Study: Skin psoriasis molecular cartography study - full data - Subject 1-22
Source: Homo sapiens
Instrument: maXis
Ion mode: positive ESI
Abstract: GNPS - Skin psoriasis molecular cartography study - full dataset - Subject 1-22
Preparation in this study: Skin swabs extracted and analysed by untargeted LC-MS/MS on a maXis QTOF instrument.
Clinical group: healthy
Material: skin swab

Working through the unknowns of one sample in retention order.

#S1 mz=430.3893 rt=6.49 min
101.0616 4
156.9909 4
297.2858 3
311.2939 75 C20H39O2+
312.3004 19
313.2991 4
325.3294 6
427.3886 4
428.4030 4
430.3889 100 C25H52NO4+ (precursor)
Annotation: Best ion formula, uncertain: C25H52NO4+. This scan alone may not settle the call. Confidence 0.80.

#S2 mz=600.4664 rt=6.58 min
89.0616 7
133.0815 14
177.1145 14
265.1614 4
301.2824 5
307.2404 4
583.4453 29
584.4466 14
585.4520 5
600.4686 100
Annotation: Ion formula C30H66NO10+; adduct and structure open. This scan alone may not settle the call.

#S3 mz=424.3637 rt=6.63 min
89.0633 4
133.0881 11
239.1453 6
301.2794 4
325.2622 4
405.2303 4
407.3358 100 C22H47O6+ loss of NH3
408.3385 17
424.3605 9 C22H50NO6+ (precursor)
Annotation: [M+NH4]+ of C22H46O6; a weak lead is Laureth-5, CCCCCCCCCCCCOCCOCCOCCOCCOCCO or something close to it. Class: Organooxygen compounds. Confidence 0.64.
Candidates for C22H46O6 [M+NH4]+, with the chance of each: Laureth-5, CCCCCCCCCCCCOCCOCCOCCOCCOCCO: 0.64 | CC(C)CCCCCCCCCOCCOCCOCCOCCOCCO: 0.04 | CCCCCC(C)CCCCCOCCOCCOCCOCCOCCO: 0.03 | CCCCCCC(C)CCCCOCCOCCOCCOCCOCCO: 0.03 | not listed: 0.26

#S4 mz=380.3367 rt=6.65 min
98.9826 7
133.0880 10
141.0886 7
195.1267 18
257.2433 9
268.2064 10
319.2834 8 C18H39O4+ loss of C2H7NO
340.1884 8
363.3103 100 C20H43O5+ loss of NH3
364.3108 19
Annotation: Likely 3,6,9,12-Tetraoxatetracosan-1-ol, CCCCCCCCCCCCOCCOCCOCCOCCO or a close isomer (C20H42O5, [M+NH4]+). Confidence 0.81.
Candidates for C20H42O5 [M+NH4]+, with the chance of each: 3,6,9,12-Tetraoxatetracosan-1-ol, CCCCCCCCCCCCOCCOCCOCCOCCO: 0.81 | not listed: 0.19

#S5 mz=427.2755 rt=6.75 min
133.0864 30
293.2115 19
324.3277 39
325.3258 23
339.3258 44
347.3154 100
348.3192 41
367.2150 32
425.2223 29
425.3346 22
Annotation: Best ion formula, uncertain: C20H43O7S+. This scan alone may not settle the call.

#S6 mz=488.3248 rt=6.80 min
133.0827 8
172.0519 11
195.1219 34 C8H19O5+
312.3043 9
329.1784 9
391.3401 100 C22H47O5+ loss of H3NO3S
392.3490 45
408.3734 30
413.3315 8
421.3708 9
Annotation: [M+NH4]+ of C22H46O8S; a weak lead is CCCCCCCCCCCCCCOCCOCCOCCOCCOS(=O)(=O)O or something close to it. Class: Organic sulfuric acids and derivatives. Confidence 0.60.
Candidates for C22H46O8S [M+NH4]+, with the chance of each: CCCCCCCCCCCCCCOCCOCCOCCOCCOS(=O)(=O)O: 0.60 | not listed: 0.40

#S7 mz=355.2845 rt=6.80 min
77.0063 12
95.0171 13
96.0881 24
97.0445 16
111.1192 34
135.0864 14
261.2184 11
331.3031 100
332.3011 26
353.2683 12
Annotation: Ion formula C21H39O4+; adduct and structure open. This scan alone may not settle the call. Much of the strong signal is not assigned to this ion.

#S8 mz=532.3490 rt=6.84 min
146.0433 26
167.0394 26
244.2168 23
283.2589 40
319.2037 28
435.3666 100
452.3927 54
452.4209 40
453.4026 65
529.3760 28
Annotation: Best ion formula, uncertain: C24H54NO9S+. This scan alone may not settle the call.

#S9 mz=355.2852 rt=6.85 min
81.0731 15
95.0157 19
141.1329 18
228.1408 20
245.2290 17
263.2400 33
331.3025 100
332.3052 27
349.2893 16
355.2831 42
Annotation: Ion formula C21H39O4+; adduct and structure open. This scan alone may not settle the call. Much of the strong signal is not assigned to this ion.

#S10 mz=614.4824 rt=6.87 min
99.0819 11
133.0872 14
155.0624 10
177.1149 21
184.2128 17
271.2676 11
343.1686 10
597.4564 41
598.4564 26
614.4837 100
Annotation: Best ion formula, uncertain: C31H68NO10+. This scan alone may not settle the call.

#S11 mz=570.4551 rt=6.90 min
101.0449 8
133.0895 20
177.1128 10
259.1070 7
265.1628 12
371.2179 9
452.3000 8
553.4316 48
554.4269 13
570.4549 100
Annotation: Best ion formula, uncertain: C36H60NO4+. This scan alone may not settle the call.

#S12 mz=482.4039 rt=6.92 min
89.0577 16
113.1363 8
177.1121 6
227.2484 7
271.2661 10
283.1742 26 C12H27O7+
465.3811 100 C25H53O7+ loss of NH3
466.3819 25
467.3815 11
482.4023 40 C25H56NO7+ (precursor)
Annotation: C25H56NO7+; most likely C25H52O7 as [M+NH4]+. No structure assigned. Class: Organooxygen compounds. This scan alone may not settle the call. Confidence 0.84.
Candidates for C25H52O7 [M+NH4]+, with the chance of each: CCCCCCCCCCCCCOCCOCCOCCOCCOCCOCCO: 0.27 | CC(C)CCCCCCCCCCOCCOCCOCCOCCOCCOCCO: 0.12 | not listed: 0.61

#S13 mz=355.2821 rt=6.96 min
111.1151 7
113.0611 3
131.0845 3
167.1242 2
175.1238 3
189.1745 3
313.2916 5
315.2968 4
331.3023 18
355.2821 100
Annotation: Best ion formula, uncertain: C21H39O4+. This scan alone may not settle the call.

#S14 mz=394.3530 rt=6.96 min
107.0708 8 C4H11O3+
133.0864 9
172.0847 5
177.1103 7
195.1216 23 C8H19O5+
196.1226 5
269.1122 5
377.3241 100 C21H45O5+ loss of NH3
378.3331 23
394.3547 10 C21H48NO5+ (precursor)
Annotation: Best ion formula, uncertain: C21H48NO5+. Class: Organooxygen compounds. This scan alone may not settle the call. Confidence 0.83.

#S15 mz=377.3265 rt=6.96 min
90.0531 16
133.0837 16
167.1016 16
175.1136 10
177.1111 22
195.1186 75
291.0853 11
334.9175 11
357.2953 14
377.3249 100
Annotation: Ion formula C21H45O5+; adduct and structure open. This scan alone may not settle the call.

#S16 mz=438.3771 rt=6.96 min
127.1474 11 C9H19+
133.0889 15
151.0717 9
151.0983 11 C9H13NO+•
177.1107 13
203.1824 10
339.2826 10
421.3529 100 C23H49O6+ loss of NH3
422.3550 28
438.3816 29 C23H52NO6+ (precursor)
Annotation: C23H52NO6+; most likely C23H48O6 as [M+NH4]+. No structure assigned. This scan alone may not settle the call. Confidence 0.72.
Candidates for C23H48O6 [M+NH4]+, with the chance of each: 2-[2-[2-[2-(2-tridecoxyethoxy)ethoxy]ethoxy]ethoxy]ethanol, CCCCCCCCCCCCCOCCOCCOCCOCCOCCO: 0.10 | CC(C)CCCCCCCCCCOCCOCCOCCOCCOCCO: 0.03 | not listed: 0.87

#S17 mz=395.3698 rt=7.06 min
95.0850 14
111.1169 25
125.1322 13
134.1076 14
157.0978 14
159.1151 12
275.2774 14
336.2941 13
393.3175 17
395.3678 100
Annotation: Best ion formula, uncertain: C29H47+. This scan alone may not settle the call.

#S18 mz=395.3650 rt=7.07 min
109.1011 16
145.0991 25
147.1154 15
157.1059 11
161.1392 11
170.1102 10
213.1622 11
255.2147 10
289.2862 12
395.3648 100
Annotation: Ion formula C29H47+; adduct and structure open. This scan alone may not settle the call.

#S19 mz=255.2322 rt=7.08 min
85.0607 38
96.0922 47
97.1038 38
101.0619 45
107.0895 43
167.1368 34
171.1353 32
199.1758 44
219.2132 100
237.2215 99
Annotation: C16H31O2+; most likely C16H30O2 as [M+H]+. No structure assigned.

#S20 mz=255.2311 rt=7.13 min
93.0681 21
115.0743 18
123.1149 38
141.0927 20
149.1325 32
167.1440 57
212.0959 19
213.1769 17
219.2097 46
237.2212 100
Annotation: C16H31O2+; most likely C16H30O2 as [M+H]+. No structure assigned.

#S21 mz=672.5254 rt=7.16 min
89.0597 7 C4H9O2+
133.0853 12 C6H13O3+
134.0912 4
175.0979 3 C11H13NO+•
177.1139 10 C11H15NO+•
221.1370 3 C10H21O5+
231.2124 3
655.5009 18 C34H71O11+ loss of NH3
656.5030 6
672.5233 100 C34H74NO11+ (precursor)
Annotation: Best ion formula, uncertain: C34H74NO11+. Confidence 0.75.

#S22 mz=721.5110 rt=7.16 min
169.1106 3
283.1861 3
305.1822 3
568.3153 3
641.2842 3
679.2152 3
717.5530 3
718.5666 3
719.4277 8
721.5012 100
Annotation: Best ion formula, uncertain: C36H74NaO12+. This ion alone may not settle the call.

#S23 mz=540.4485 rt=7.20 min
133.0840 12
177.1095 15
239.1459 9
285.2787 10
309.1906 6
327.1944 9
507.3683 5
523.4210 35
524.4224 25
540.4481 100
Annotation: Best ion formula, uncertain: C28H62NO8+. This ion alone may not settle the call.

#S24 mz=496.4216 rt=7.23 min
89.0615 8
133.0859 16
177.1105 12
197.2248 5 C14H29+
221.1418 4
283.1739 18 C12H27O7+
285.2778 10
479.3922 100 C26H55O7+ loss of NH3
480.3940 32
496.4210 51 C26H58NO7+ (precursor)
Annotation: Best ion formula, uncertain: C26H58NO7+. This ion alone may not settle the call. Confidence 0.79.

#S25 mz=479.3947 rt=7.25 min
89.0577 27
133.0862 100
167.1102 17
177.1130 60
197.2257 21 C14H29+
221.1431 18
283.1725 62
285.2792 57 C18H37O2+
391.3306 15
479.3950 74 C26H55O7+ (precursor)
Annotation: C26H55O7+; most likely C26H54O7 as [M+H]+. No structure assigned. Class: Organooxygen compounds. Confidence 0.86.
Candidates for C26H54O7 [M+H]+, with the chance of each: 3,6,9,12,15,18-Hexaoxadotriacontan-1-ol, CCCCCCCCCCCCCCOCCOCCOCCOCCOCCOCCO: 0.38 | CCCCCCCCCCCCCCOCOCCCOCCOCCOCCOCCO: 0.05 | CCCCCCCCCCOCCOCCOCCOCCOCCOCCCCCCO: 0.05 | CC(C)(C)OCCCCCCCCCCCCOCCOCCOCCOCCOCCO: 0.05 | CCCCCCCCCCCCCCC(O)COCCOCCOCCOCCOCCO: 0.03 | not listed: 0.44

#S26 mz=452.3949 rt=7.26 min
133.0850 7
134.0899 5
177.1159 7
221.1361 5
239.1512 13
285.2802 6
435.3664 100 C24H51O6+ loss of NH3
436.3711 21
437.3783 5
452.3946 14 C24H54NO6+ (precursor)
Annotation: Best ion formula, uncertain: C24H54NO6+. This ion alone may not settle the call. Confidence 0.88.

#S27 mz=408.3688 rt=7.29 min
133.0842 8
141.1576 4
177.1058 5
185.1279 5
195.1266 21
197.2267 4 C14H29+
348.3283 4
391.3412 100 C22H47O5+ loss of NH3
392.3379 27 C21H46NO5+ loss of CH4
408.3639 7 C22H50NO5+ (precursor)
Annotation: Best ion formula, uncertain: C22H50NO5+. This scan alone may not settle the call. Confidence 0.78.

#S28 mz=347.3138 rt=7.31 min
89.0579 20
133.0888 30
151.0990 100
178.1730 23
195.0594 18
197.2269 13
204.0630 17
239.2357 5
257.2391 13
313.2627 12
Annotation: Ion formula C20H43O4+; adduct and structure open. This scan alone may not settle the call. Much of the strong signal is not assigned to this ion.

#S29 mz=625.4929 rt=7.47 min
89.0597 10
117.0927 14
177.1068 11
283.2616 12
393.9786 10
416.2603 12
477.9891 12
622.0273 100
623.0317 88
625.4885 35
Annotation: Fragments with one fitting formula: 89.0597 C4H9O2+.

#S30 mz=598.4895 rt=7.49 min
89.0579 5
133.0875 8
177.1104 9
178.1137 3
211.2429 4 C15H31+
343.3210 3
371.2232 4
581.4620 40 C31H65O9+ loss of NH3
582.4696 9
598.4893 100 C31H68NO9+ (precursor)
Annotation: Best ion formula, uncertain: C31H68NO9+. Confidence 0.81.

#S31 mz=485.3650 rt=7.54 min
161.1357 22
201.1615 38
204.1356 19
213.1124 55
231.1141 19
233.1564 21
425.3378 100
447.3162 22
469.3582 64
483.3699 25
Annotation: Ion formula C31H49O4+; adduct and structure open. This scan alone may not settle the call. Much of the strong signal is not assigned to this ion.

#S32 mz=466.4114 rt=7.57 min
113.1329 4 C8H17+
133.0847 20
177.1125 4
239.1470 25 C10H23O6+
240.1473 8
299.2935 6
449.3820 100 C25H53O6+ loss of NH3
450.3857 21
451.3912 5
466.4165 13
Annotation: [M+NH4]+ of C25H52O6; a weak lead is CCCCCCCCCCCCCCCOCCOCCOCCOCCOCCO or something close to it. Class: Organooxygen compounds. Confidence 0.56.
Candidates for C25H52O6 [M+NH4]+, with the chance of each: CCCCCCCCCCCCCCCOCCOCCOCCOCCOCCO: 0.56 | not listed: 0.44

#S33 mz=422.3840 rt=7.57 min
87.0443 5 C4H7O2+
177.1082 4
177.1248 4
195.1189 18
255.2693 4
267.1882 3
275.2707 5
361.3398 5
405.3556 100 C23H49O5+ loss of NH3
406.3510 13 C22H48NO5+ loss of CH4
Annotation: C23H52NO5+; most likely C23H48O5 as [M+NH4]+. No structure assigned. This scan alone may not settle the call. Confidence 0.70.
Candidates for C23H48O5 [M+NH4]+, with the chance of each: 2-[2-[2-(2-pentadecoxyethoxy)ethoxy]ethoxy]ethanol, CCCCCCCCCCCCCCCOCCOCCOCCOCCO: 0.24 | not listed: 0.76

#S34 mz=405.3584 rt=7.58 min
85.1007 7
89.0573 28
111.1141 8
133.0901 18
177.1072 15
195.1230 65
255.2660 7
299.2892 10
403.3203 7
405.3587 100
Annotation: Ion formula C23H49O5+; adduct and structure open. This scan alone may not settle the call.
